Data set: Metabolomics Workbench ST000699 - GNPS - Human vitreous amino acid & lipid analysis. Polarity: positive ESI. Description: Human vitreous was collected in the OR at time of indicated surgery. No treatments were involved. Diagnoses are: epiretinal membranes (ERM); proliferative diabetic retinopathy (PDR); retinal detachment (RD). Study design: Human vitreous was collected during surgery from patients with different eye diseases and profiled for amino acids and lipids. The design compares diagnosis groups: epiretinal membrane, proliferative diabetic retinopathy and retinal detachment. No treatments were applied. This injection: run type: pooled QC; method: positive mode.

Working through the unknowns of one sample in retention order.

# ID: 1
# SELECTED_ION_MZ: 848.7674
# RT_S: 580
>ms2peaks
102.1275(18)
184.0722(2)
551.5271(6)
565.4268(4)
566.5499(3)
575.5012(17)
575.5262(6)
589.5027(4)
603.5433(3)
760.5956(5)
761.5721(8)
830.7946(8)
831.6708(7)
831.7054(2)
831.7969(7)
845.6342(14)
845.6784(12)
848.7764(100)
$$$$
Ion formula C53H102NO6+; adduct and structure open.

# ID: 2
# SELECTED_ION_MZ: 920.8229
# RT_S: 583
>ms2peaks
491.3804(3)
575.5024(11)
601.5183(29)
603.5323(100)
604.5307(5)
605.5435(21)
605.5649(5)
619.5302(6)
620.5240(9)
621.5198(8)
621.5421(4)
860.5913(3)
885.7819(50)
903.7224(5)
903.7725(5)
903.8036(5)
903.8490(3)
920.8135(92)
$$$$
Neutral losses: H2O + NH3 to 885.7819. Formula: undetermined. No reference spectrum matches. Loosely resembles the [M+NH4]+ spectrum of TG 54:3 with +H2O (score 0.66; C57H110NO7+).

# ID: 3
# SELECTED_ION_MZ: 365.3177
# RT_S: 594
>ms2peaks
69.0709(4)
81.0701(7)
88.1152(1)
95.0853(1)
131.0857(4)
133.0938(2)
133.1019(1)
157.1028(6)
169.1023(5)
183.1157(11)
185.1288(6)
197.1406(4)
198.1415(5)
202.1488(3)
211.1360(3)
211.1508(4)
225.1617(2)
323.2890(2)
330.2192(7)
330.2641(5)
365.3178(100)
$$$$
Tentative composition C27H41+.

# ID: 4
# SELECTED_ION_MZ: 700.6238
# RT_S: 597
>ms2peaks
145.1015(5) = C11H13+
147.1172(2)
159.1171(5) = C12H15+
163.1493(2)
173.1345(3)
201.1625(3)
241.1979(3)
255.2093(4) = C19H27+
259.2392(5)
271.2458(3)
285.2548(3)
301.2875(4) = C22H37+
367.3342(81) = C27H43+
369.3547(6)
385.3452(29) = C27H45O+
403.3568(21) = C27H47O2+
580.5362(11)
602.5265(11) = C42H68NO+ (C3H14O3 lost)
665.5798(5)
700.6261(100) = C45H82NO4+ (precursor)
$$$$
Tentative composition C45H82NO4+. Confidence 0.65.
Candidates for C45H78O4 [M+NH4]+, with the chance of each: CCCCCCCCC1OC1CCCCCCCC(=O)OC1CCC2(C)C3CCC4(C)C(C(C)CCCC(C)C)CCC4C3CC3OC32C1, p=13% | CCCCCCC(O)CC=CCCCCCCCC(=O)OC1CC(O)CC2=CCC3C4CCC(C(C)CCCC(C)C)C4(C)CCC3C21C, p=11% | CCCCCC=CCC=CCCCCCCCC(=O)OC1CCC2(C)C3CCC4(C)C(C(C)CCCC(C)C)CCC4C3CC(O)C2(O)C1 (in silico), p=5% | CCCCCC=CCC=CCCCCCCCC(=O)OC1CC2C3CCC(C(C)CCCC(C)C)C3(C)CCC2C2(C)CCC(O)CC12O (in silico), p=3% | other, p=68%

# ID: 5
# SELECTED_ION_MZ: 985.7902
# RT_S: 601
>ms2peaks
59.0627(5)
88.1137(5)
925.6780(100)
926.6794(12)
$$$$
Tentative composition C63H105N2O6+. This ion alone may not settle the call.

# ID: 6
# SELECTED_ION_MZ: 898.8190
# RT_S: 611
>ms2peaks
287.2368(7) = C20H31O+
288.2403(7)
314.2784(6)
338.2784(6)
575.5026(39) = C37H67O4+
576.5068(100)
577.5108(90)
597.4869(7)
598.4894(23)
599.4965(36)
600.5065(40)
601.5120(50)
602.5219(25)
603.5257(27)
623.5037(7)
624.5037(26)
625.5111(33)
626.5204(8)
627.5240(10)
863.7426(8)
881.7508(81)
895.8861(7)
$$$$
Tentative composition C58H108NO5+. This ion alone may not settle the call. Confidence 0.82.

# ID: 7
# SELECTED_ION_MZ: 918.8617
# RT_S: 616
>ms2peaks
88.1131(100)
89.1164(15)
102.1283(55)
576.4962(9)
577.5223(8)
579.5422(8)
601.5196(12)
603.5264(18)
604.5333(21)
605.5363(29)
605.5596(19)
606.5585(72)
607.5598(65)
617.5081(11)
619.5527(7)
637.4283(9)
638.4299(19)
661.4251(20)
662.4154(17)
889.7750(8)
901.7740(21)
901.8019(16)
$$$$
Low-mass fragments fit 102.1283 C6H16N+, 88.1131 C5H14N+. Formula: undetermined. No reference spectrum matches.

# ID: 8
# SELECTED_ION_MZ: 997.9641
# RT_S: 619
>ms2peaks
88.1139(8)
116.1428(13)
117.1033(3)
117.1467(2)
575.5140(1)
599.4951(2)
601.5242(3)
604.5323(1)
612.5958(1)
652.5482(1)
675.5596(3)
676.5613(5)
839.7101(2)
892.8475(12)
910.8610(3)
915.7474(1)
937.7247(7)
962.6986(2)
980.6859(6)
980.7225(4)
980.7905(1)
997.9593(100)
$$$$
Low-mass fragments fit 117.1033 C5H13N2O+, 116.1428 C7H18N+. Formula: undetermined. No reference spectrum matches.

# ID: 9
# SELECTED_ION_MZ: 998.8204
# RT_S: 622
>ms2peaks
88.1126(3)
116.1432(2)
311.2391(2) = C22H31O+
367.3252(1)
577.5092(1)
599.5082(1)
625.5165(2) = C41H69O4+
651.5340(9) = C43H71O4+
653.5505(12) = C43H73O4+
677.5514(4) = C45H73O4+
697.5142(2) = C47H69O4+
699.5490(2) = C44H75O6+
848.7698(2)
853.6908(1)
878.6803(1)
938.7396(2)
981.6789(1)
981.6935(2)
981.7749(2)
981.7950(3) = C65H105O6+ (NH3 lost)
981.8361(1)
998.8158(100) = C65H108NO6+ (precursor)
$$$$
Tentative composition C65H108NO6+. Likely class: Glycerolipids. Confidence 0.85.

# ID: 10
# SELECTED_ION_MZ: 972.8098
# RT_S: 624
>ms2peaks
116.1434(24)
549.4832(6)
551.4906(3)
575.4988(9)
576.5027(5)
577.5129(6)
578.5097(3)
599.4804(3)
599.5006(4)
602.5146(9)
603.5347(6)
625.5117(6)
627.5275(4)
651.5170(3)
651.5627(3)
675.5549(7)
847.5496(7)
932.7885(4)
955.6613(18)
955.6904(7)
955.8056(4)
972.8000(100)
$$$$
Low-mass fragments fit 116.1434 C7H18N+. Formula: undetermined. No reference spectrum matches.

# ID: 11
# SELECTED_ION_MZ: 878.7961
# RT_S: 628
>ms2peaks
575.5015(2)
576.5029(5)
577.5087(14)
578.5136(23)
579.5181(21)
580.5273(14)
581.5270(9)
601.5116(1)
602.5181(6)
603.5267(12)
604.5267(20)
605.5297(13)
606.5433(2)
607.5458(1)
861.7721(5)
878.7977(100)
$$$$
Neutral losses: NH3 to 861.7721. Formula: undetermined. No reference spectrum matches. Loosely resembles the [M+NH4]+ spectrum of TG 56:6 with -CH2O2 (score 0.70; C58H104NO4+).

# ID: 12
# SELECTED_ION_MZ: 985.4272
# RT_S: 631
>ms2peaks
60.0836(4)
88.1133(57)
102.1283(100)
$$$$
Low-mass fragments fit 102.1283 C6H16N+, 88.1133 C5H14N+. Formula: undetermined. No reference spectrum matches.

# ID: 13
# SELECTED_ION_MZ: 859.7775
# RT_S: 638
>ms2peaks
265.2589(2)
339.2868(2)
551.5016(3) = C35H67O4+
552.5040(7)
561.5217(3) = C37H69O3+
562.5202(4)
562.5325(6)
575.5116(2)
577.5163(56) = C37H69O4+
578.5145(5)
578.5378(4)
578.5705(2)
599.5121(2)
600.4974(5)
603.5352(27) = C39H71O4+
758.5634(2)
841.7850(2)
842.7617(4)
859.7729(100) = C55H103O6+ (precursor)
$$$$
Tentative composition C55H103O6+. This ion alone may not settle the call. Confidence 0.74.

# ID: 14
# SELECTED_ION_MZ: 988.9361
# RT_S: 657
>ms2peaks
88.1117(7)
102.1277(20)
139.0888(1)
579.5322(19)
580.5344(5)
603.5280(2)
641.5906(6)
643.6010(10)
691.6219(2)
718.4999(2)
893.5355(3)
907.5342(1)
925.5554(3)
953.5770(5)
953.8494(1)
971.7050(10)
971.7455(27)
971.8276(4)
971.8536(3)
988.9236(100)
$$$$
Low-mass fragments fit 102.1277 C6H16N+, 88.1117 C5H14N+. Formula: undetermined. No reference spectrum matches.

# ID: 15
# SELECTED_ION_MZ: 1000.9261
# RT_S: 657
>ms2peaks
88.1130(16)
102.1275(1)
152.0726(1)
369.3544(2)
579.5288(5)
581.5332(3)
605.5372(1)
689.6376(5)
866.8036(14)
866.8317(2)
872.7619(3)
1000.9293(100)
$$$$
Low-mass fragments fit 102.1275 C6H16N+, 88.1130 C5H14N+. Formula: undetermined. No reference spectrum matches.

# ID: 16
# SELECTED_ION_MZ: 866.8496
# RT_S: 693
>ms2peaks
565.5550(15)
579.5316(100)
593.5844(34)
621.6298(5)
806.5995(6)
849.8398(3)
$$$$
Tentative composition C55H112NO5+. This scan alone may not settle the call.

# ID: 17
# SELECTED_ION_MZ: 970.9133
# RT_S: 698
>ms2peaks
369.3525(10) = C27H45+
577.5188(4)
585.4883(4)
601.5188(10) = C39H69O4+
639.3187(4)
645.5899(4)
647.6257(6)
651.6123(4)
671.5792(31)
671.6286(48) = C45H83O3+
673.6471(100) = C45H85O3+
697.6407(10)
697.6704(4)
699.6677(5) = C47H87O3+
845.5500(4)
875.5862(4)
893.6156(7)
905.6367(6)
905.6603(6)
935.6940(5)
953.8444(9)
953.8923(34) = C63H117O5+ (NH3 lost)
$$$$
Tentative composition C63H120NO5+. This ion alone may not settle the call. Confidence 0.89.

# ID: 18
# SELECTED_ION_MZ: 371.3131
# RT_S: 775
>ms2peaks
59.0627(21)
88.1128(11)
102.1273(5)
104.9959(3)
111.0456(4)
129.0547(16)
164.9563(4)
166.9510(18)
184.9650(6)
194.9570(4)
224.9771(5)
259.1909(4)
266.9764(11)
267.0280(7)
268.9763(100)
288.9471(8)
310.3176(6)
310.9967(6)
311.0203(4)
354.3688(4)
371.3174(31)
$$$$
Tentative composition C22H43O4+. The call may need more than this one scan. Some main peaks are unassigned, so the spectrum may be mixed.

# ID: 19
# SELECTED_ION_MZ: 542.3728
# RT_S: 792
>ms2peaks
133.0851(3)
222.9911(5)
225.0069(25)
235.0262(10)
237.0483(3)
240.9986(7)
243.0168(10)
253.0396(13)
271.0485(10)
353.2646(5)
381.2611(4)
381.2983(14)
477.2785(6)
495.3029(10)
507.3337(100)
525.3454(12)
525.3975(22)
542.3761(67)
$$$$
Neutral losses: NH3 to 525.3454, H2O + NH3 to 507.3337. Formula: undetermined. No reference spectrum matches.

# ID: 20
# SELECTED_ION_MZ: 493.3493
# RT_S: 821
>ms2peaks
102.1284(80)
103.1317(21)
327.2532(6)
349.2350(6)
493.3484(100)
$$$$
Ion formula C27H50NaO6+; adduct and structure open.

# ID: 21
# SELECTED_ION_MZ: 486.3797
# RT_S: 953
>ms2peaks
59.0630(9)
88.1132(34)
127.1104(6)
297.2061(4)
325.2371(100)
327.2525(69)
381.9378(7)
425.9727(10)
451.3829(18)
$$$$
Low-mass fragments fit 88.1132 C5H14N+. Ranked ion formulas (unconfirmed): C27H52NO6+ (70% of fragment height). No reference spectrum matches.
